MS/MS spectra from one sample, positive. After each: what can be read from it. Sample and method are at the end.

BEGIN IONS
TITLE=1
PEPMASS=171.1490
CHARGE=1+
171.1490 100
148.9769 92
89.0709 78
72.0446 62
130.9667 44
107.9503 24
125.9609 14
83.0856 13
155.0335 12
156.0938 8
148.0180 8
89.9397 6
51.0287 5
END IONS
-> Ion formula probably C9H19N2O+. Retention 122 s.

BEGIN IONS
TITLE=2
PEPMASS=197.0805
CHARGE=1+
151.0390 100 C8H7O3+ loss of C2H6O
179.0702 27 C10H11O3+ loss of H2O
125.0597 26 C7H9O2+ loss of C3H4O2
73.0287 22 C3H5O2+ loss of C7H8O2
197.0805 16 C10H13O4+ (precursor)
137.0602 6 C8H9O2+ loss of C2H4O2
174.9849 5
151.0760 4 C9H11O2+ loss of CH2O2
END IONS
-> [M+H]+ of C10H12O4; best candidate, uncertain: beta-Hydroxypropiovanillone, COc1cc(C(=O)CCO)ccc1O. Retention 124 s.
Candidates for C10H12O4 [M+H]+, with the chance of each: 0.57 beta-Hydroxypropiovanillone, COc1cc(C(=O)CCO)ccc1O | 0.03 3-hydroxy-1-(3-hydroxy-4-methoxyphenyl)propan-1-one, COc1ccc(C(=O)CCO)cc1O | 0.40 something else

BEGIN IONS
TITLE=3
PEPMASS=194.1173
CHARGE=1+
194.1174 100 C11H16NO2+ (precursor)
135.0440 62 C8H7O2+ loss of C3H9N
58.0656 18 C3H8N+ loss of C8H8O2
107.0489 3 C7H7O+ loss of C4H9NO
END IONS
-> Ion C11H16NO2+, likely [M]+ of C11H16NO2; structure open. Retention 125 s.
Candidates for C11H16NO2 [M]+, with the chance of each: 0.53 (4-carboxyphenyl)methyl-trimethylazanium, C[N+](C)(C)Cc1ccc(C(=O)O)cc1 | 0.06 (3-carboxyphenyl)methyl-trimethylazanium, C[N+](C)(C)Cc1cccc(C(=O)O)c1 | 0.41 something else

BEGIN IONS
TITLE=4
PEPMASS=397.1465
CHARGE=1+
397.1459 100 C17H26NaO9+ (precursor)
234.0857 17 C11H15NaO4+•
235.0940 14 C11H16NaO4+ loss of C6H10O5
185.0429 7 C6H10NaO5+
284.7476 3
102.9894 2
73.9900 2
69.0900 2
END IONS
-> Ion C17H26NaO9+, likely [M+Na]+ of C17H26O9; structure open. This scan alone may not settle the call. Retention 126 s.
Candidates for C17H26O9 [M+Na]+, with the chance of each: 0.11 Dihydrosyringin, COc1cc(CCCO)cc(OC)c1OC1OC(CO)C(O)C(O)C1O | 0.08 CCC(O)c1cc(OC)c(OC2OC(CO)C(O)C(O)C2O)c(OC)c1 | 0.05 COc1cc(CC(C)CO)cc(OC2OC(CO)C(O)C(O)C2O)c1O (in silico) | 0.76 something else

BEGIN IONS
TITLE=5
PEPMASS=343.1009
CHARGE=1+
181.0494 100 C9H9O4+ loss of C6H10O5
300.2734 7
140.0466 7
137.1766 6
END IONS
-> Ion formula probably C15H19O9+. This scan alone may not settle the call. Retention 127 s.
Candidates for C15H20O10 [M+H-H2O]+, with the chance of each: 0.36 COc1cc(C(=O)OCC2OC(O)C(O)C(O)C2O)cc(OC)c1O | 0.03 Benzoic acid + 1O, 2MeO, O-Hex, COc1cc(C(=O)OC2OC(CO)C(O)C(O)C2O)cc(OC)c1O | 0.61 something else

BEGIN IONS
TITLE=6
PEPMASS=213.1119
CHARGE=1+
167.0703 100 C9H11O3+ loss of C2H6O
107.0491 49 C7H7O+ loss of C4H10O3
163.0753 30 C10H11O2+ loss of CH6O2
135.0804 15 C9H11O+ loss of C2H6O3
195.1012 14 C11H15O3+ loss of H2O
116.0706 9
151.0390 7 C8H7O3+ loss of C3H10O
END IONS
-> [M+H]+ of C11H16O4; best candidate, uncertain: 4-(3-hydroxypropyl)-2,6-dimethoxyphenol, COc1cc(CCCO)cc(OC)c1O. Likely class: Phenols. Retention 127 s.
Candidates for C11H16O4 [M+H]+, with the chance of each: 0.68 4-(3-hydroxypropyl)-2,6-dimethoxyphenol, COc1cc(CCCO)cc(OC)c1O | 0.32 something else

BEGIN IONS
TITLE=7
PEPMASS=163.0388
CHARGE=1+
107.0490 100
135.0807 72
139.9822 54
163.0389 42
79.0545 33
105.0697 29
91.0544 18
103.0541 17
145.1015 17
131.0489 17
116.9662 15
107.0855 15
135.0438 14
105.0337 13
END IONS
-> Ion formula C9H7O3+; adduct and structure open. Retention 131 s.

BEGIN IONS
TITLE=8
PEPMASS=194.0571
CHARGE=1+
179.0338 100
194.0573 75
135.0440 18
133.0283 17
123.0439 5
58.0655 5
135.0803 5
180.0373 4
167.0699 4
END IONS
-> Probably not a sample metabolite as such: calcium adduct ion, CaC4H14N2O4+. Retention 132 s.

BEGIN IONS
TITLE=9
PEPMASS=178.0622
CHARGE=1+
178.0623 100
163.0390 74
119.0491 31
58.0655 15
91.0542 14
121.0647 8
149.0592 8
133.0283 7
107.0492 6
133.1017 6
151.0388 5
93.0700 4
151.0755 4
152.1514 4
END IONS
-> Probably not a sample metabolite as such: calcium adduct ion, CaC4H14N2O3+. Retention 133 s.

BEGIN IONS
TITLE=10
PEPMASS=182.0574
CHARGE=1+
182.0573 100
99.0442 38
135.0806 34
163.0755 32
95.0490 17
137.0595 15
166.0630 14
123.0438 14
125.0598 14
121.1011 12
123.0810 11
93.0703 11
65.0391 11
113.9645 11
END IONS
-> By mass alone: 125.0598 C7H9O2+, 123.0438 C7H7O2+, 99.0442 C5H7O2+. Retention 133 s.

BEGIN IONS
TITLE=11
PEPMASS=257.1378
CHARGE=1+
137.0597 100 C8H9O2+ loss of C5H12O3
133.0647 53 C9H9O+ loss of C4H12O4
165.0909 25 C10H13O2+ loss of C3H8O3
105.0699 14 C8H9+ loss of C5H12O5
57.0339 8 C3H5O+
239.1264 4
END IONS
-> [M+H]+ of C13H20O5; best candidate, uncertain: 2-[4-(3-Hydroxypropyl)-2-methoxyphenoxy]-1,3-propanediol, COc1cc(CCCO)ccc1OC(CO)CO. Retention 134 s.
Candidates for C13H20O5 [M+H]+, with the chance of each: 0.65 2-[4-(3-Hydroxypropyl)-2-methoxyphenoxy]-1,3-propanediol, COc1cc(CCCO)ccc1OC(CO)CO | 0.35 something else

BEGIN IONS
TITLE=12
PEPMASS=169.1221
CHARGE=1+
99.0440 100 C5H7O2+ loss of C5H10
71.0493 23 C4H7O+ loss of C6H10O
128.9507 20
146.9613 13
141.0544 13
169.1224 7 C10H17O2+ (precursor)
END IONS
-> Ion C10H17O2+, likely [M+H]+ of C10H16O2; structure open. Retention 138 s.

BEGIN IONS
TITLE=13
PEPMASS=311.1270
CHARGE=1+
211.0752 100 C14H11O2+ loss of C5H8O2
253.0859 20 C16H13O3+ loss of C3H6O
225.0907 12 C15H13O2+ loss of C4H6O2
212.0782 6
183.0806 5 C13H11O+ loss of C6H8O3
275.1062 4 C19H15O2+ loss of 2 H2O
END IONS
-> Ion C19H19O4+, likely [M+H]+ of C19H18O4; structure open. Retention 138 s.
Candidates for C19H18O4 [M+H]+, with the chance of each: 0.11 O=C1CCc2ccc(O)c(c2)-c2cc(ccc2O)CCC(=O)C1 (in silico) | 0.06 O=C1C=CC(O)Cc2ccc(O)c(c2)-c2cc(ccc2O)CC1 | 0.83 something else

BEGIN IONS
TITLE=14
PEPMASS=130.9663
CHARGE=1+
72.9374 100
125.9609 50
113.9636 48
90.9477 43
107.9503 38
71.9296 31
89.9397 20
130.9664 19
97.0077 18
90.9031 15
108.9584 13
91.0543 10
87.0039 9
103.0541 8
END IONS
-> Reads as inorganic or metal-containing ion. Retention 138 s.

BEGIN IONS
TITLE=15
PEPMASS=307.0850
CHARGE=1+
307.0850 100 C13H15N4O3S+ (precursor)
204.0437 47 C6H10N3O3S+ loss of C7H5N
124.0869 37 C6H10N3+ loss of C7H5NO3S
184.0061 23 C7H6NO3S+ loss of C6H9N3
241.1081 16 C13H13N4O+ loss of H2O2S
123.0790 15 C6H9N3+•
136.0390 15 C7H6NO2+ loss of C6H9N3OS
120.0445 10 C7H6NO+ loss of C6H9N3O2S
148.0504 9 C7H6N3O+ loss of C6H9NO2S
93.0334 6 C6H5O+
122.0713 5 C6H8N3+ loss of C7H7NO3S
65.0388 5 C5H5+
END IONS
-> [M+H]+ of C13H14N4O3S, probably Cc1cc(C)nc(NS(=O)(=O)c2ccc(NC=O)cc2)n1. Retention 140 s.
Candidates for C13H14N4O3S [M+H]+, with the chance of each: 0.73 Cc1cc(C)nc(NS(=O)(=O)c2ccc(NC=O)cc2)n1 | 0.27 something else

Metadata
Organism or sample type: Homo sapiens
Instrument: Q Exactive
Time: visit 1
Treatment: sleep restriction/sleep loss
Material: stool
Method: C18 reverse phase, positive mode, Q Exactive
Extract: ethanol-water (9:1)
Study: ONR Primary - Stool
Repository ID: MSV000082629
